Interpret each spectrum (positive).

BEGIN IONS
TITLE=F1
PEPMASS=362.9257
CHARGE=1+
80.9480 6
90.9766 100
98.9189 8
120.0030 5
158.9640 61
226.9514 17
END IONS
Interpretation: Probably not a sample metabolite as such: salt cluster ion, C5H5O10Na6+. Confidence 0.94. Eluted at 0.3 min.

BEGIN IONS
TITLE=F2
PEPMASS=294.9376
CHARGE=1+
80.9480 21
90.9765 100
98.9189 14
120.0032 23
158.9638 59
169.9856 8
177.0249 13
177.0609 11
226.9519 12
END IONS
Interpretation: Probably not a sample metabolite as such: salt cluster ion, C4O4F6Na3+. Confidence 0.97. Eluted at 0.3 min.

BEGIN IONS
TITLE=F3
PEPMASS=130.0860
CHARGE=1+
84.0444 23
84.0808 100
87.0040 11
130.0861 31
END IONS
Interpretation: [M+H]+ of C6H11NO2; best candidate, uncertain: Pipecolic acid, O=C(O)C1CCCCN1. Confidence 0.68. Eluted at 0.4 min.
Assigned peaks: 84.0444: C4H6NO+; 84.0808: C5H10N+; 130.0861: precursor
Ranked candidates for C6H11NO2 [M+H]+: 0.68 Pipecolic acid, O=C(O)C1CCCCN1; 0.32 something else

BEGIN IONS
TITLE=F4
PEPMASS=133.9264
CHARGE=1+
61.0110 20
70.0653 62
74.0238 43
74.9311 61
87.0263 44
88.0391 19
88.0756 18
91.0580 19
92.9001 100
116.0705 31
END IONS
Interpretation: No confident formula. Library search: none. Eluted at 0.4 min.

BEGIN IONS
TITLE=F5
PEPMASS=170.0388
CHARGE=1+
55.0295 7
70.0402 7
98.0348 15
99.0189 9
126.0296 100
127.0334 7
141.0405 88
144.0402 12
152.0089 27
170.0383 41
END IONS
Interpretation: [M+H]+ of C5H4N4O3, probably Uric acid, O=c1[nH]c(=O)c2[nH]c(O)nc2[nH]1. Class: Imidazopyrimidines. What was isolated is the M+1 isotope of that ion. Confidence 0.83. Eluted at 0.4 min.

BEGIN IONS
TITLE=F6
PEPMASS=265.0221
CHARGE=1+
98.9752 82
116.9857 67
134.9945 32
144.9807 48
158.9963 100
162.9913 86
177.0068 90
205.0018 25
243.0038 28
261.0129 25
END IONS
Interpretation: Probably not a sample metabolite as such: calcium adduct ion, CaC7H13O8+. Confidence 0.92. Eluted at 0.4 min.

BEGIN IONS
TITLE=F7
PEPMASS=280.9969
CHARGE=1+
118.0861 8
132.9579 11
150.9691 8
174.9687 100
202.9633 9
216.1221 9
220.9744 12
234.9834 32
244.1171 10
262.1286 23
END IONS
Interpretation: Likely inorganic or metal-containing ion. Confidence 0.80. Eluted at 0.4 min.

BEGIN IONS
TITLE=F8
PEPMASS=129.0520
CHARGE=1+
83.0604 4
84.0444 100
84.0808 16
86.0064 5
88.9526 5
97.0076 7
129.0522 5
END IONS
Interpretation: No confident formula. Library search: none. Eluted at 0.4 min.

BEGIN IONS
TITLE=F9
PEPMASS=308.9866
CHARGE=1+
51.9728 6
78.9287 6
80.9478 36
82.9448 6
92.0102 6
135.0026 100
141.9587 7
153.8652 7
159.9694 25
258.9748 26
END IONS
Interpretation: Likely inorganic or metal-containing ion. Confidence 0.65. Eluted at 0.4 min.

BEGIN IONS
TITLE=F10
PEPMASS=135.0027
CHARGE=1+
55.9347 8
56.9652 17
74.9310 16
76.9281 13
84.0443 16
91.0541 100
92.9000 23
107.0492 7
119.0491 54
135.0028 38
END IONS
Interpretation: No confident formula. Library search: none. Eluted at 0.4 min.

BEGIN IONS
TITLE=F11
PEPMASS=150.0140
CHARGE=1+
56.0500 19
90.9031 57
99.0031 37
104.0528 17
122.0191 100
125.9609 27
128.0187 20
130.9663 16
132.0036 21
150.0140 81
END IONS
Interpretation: Precursor loses H2O to 132.0036, CO to 122.0191. No confident formula. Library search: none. Eluted at 0.5 min.

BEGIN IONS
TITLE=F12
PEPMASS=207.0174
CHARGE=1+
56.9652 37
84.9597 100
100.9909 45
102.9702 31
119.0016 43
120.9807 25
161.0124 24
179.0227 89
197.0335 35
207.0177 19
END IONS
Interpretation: Probably not a sample metabolite as such: calcium adduct ion, CaC5H11O6+. Confidence 0.85. Eluted at 0.5 min.

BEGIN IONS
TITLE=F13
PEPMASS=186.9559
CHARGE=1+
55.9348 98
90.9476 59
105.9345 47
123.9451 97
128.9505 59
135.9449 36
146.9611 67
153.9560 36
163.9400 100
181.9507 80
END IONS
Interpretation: Likely inorganic or metal-containing ion. Confidence 0.80. Eluted at 0.5 min.

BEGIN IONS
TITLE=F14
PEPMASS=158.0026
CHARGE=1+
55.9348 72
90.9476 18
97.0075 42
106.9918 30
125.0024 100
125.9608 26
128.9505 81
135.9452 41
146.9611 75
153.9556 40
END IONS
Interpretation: Likely inorganic or metal-containing ion. Confidence 0.80. Eluted at 0.6 min.

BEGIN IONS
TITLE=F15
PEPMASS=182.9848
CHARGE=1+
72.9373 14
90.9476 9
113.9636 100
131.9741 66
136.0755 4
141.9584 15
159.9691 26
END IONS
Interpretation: Likely inorganic or metal-containing ion. Confidence 0.80. Eluted at 0.6 min.

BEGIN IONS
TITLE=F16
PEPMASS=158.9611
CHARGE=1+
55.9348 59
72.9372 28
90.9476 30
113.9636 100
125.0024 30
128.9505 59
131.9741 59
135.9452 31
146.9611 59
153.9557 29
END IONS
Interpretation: Likely inorganic or metal-containing ion. Confidence 0.80. Eluted at 0.6 min.

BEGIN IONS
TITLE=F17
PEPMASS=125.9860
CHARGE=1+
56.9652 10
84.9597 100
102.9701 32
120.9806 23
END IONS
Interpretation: Probably not a sample metabolite as such: calcium adduct ion, CaC3H4NO2+. Confidence 0.65. Eluted at 0.6 min.

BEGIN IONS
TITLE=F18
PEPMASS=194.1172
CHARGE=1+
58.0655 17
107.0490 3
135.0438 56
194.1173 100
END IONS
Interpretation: [M]+ of C11H16NO2; best candidate, uncertain: (4-carboxyphenyl)methyl-trimethylazanium, C[N+](C)(C)Cc1ccc(C(=O)O)cc1. Confidence 0.58. Eluted at 0.6 min.
Assigned peaks: 58.0655: C3H8N+; 107.0490: C7H7O+; 135.0438: C8H7O2+; 194.1173: precursor
Ranked candidates for C11H16NO2 [M]+: 0.58 (4-carboxyphenyl)methyl-trimethylazanium, C[N+](C)(C)Cc1ccc(C(=O)O)cc1; 0.06 (3-carboxyphenyl)methyl-trimethylazanium, C[N+](C)(C)Cc1cccc(C(=O)O)c1; 0.36 something else

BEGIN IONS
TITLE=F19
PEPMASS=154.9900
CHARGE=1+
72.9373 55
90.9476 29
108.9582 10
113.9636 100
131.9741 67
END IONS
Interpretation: Likely inorganic or metal-containing ion. Confidence 0.80. Eluted at 0.6 min.

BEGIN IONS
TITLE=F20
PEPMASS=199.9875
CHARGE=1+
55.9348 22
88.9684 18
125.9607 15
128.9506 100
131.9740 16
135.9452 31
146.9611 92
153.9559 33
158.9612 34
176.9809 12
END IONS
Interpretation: Likely inorganic or metal-containing ion. Confidence 0.80. Eluted at 0.6 min.

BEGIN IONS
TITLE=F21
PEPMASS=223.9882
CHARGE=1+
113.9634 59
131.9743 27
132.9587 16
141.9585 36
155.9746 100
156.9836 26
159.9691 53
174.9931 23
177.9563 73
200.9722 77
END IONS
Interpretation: Likely inorganic or metal-containing ion. Confidence 0.80. Eluted at 0.6 min.

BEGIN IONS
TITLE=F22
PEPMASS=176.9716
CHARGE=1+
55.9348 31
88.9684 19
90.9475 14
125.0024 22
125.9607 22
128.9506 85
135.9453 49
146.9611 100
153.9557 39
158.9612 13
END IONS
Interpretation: Likely inorganic or metal-containing ion. Confidence 0.80. Eluted at 0.6 min.

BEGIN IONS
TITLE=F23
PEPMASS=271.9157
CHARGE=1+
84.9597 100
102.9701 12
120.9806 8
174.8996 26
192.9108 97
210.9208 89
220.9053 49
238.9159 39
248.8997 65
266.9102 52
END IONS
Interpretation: Likely inorganic or metal-containing ion. Confidence 0.80. Eluted at 0.6 min.

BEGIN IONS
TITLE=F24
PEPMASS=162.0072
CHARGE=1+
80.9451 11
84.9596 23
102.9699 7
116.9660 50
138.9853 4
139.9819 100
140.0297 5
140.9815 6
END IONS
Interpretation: Likely inorganic or metal-containing ion. Confidence 0.80. Eluted at 0.6 min.

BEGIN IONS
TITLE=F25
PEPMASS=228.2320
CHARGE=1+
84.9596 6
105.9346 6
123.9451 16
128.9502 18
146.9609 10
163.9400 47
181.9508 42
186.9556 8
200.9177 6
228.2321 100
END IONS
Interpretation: Likely inorganic or metal-containing ion. Confidence 0.80. Eluted at 0.6 min.

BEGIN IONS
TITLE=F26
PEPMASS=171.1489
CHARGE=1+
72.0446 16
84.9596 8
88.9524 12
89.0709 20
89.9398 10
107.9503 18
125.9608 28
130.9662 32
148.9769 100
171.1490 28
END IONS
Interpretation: Tentative composition C9H19N2O+. Much of the strong signal is not assigned to this ion. Eluted at 0.7 min.

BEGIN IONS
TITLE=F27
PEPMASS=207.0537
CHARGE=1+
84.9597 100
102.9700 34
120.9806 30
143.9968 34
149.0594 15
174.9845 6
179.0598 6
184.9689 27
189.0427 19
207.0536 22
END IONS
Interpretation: Probably not a sample metabolite as such: calcium adduct ion, CaC6H15O5+. Confidence 0.87. Eluted at 0.7 min.

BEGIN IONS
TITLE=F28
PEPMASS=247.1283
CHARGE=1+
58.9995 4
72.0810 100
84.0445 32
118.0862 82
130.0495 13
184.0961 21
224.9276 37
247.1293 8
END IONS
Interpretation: [M+H]+ of C10H18N2O5; best candidate, uncertain: gamma-glutamylvaline, CC(C)C(NC(=O)CCC(N)C(=O)O)C(=O)O. Confidence 0.69. Eluted at 0.7 min.
Assigned peaks: 72.0810: C4H10N+; 84.0445: C4H6NO+; 118.0862: C5H12NO2+; 130.0495: C5H8NO3+; 184.0961: C9H14NO3+; 247.1293: precursor
Ranked candidates for C10H18N2O5 [M+H]+: 0.69 gamma-glutamylvaline, CC(C)C(NC(=O)CCC(N)C(=O)O)C(=O)O; 0.04 2-amino-5-[[(1S)-1-carboxybutyl]amino]-5-oxopentanoic acid, CCCC(NC(=O)CCC(N)C(=O)O)C(=O)O; 0.27 something else

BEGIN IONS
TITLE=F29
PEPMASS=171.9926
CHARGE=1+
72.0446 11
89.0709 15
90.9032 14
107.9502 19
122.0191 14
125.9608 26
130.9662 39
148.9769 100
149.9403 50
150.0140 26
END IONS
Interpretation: Likely inorganic or metal-containing ion. Confidence 0.80. Eluted at 0.7 min.

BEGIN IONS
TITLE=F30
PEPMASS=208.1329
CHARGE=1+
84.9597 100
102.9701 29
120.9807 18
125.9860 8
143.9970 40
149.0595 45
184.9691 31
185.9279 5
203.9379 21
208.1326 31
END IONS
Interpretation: Tentative composition C12H18NO2+. Much of the strong signal is not assigned to this ion. Eluted at 0.7 min.

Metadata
Source: Homo sapiens
MS platform: Q Exactive
Dose: dilution factor 0.25
Extract: 80% ethanol
Method: C18 Polar column, Q Exactive, LC-MS/MS
Material: serum (NIST SRM 1950)
Project: NIST 1950 Serum SRM serial dilution analyzed with Feature Based Molecular Networking
Tags: Benchmark
